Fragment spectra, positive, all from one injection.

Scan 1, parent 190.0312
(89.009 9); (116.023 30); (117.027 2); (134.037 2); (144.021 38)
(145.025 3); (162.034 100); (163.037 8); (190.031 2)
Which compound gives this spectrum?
Probably not a sample metabolite as such: calcium adduct ion, CaC6H13NOCl+. Eluted at 1.4 min.

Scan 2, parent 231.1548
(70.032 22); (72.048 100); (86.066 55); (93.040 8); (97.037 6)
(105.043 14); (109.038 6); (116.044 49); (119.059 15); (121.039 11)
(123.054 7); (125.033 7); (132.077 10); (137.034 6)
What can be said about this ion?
Formula: undetermined. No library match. Eluted at 1.4 min.

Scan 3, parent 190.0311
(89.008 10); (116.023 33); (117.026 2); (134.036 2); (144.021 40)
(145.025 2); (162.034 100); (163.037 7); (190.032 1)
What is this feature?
Probably not a sample metabolite as such: calcium adduct ion, CaC6H13NOCl+. Eluted at 1.4 min.

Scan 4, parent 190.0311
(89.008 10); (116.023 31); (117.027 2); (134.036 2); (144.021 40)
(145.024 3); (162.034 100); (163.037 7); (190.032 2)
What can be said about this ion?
Probably not a sample metabolite as such: calcium adduct ion, CaC6H13NOCl+. Eluted at 1.5 min.

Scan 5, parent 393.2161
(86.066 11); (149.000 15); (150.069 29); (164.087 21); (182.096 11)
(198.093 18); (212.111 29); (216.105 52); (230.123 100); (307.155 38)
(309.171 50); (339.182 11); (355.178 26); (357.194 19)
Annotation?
Losses from the precursor: 2 H2O to 357.194. Formula: undetermined. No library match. Eluted at 1.6 min.

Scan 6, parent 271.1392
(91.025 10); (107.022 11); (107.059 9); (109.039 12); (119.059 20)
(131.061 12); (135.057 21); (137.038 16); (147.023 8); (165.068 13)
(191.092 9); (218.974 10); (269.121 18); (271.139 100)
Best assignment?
Formula: undetermined. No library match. Eluted at 1.6 min.

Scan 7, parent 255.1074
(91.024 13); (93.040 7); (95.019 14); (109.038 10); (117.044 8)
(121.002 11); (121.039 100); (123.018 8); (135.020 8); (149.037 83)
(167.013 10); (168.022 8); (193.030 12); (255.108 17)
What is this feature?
Low-mass fragments fit 123.018 C5H3N2O2+, 117.044 C7H5N2+. Formula: undetermined. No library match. Eluted at 2.0 min.

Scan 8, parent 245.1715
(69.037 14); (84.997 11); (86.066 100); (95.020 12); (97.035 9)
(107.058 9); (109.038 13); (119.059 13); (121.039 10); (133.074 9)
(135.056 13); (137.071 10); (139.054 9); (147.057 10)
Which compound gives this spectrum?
Formula: undetermined. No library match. Eluted at 2.1 min.

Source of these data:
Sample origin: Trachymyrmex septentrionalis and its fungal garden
Acquired on: impact HD
Latitude and longitude as deposited: 34.70 N, 78.62 W
Extract: dichloromethane:methanol 2:1
Chamber: top
Material: fungus garden
Dataset: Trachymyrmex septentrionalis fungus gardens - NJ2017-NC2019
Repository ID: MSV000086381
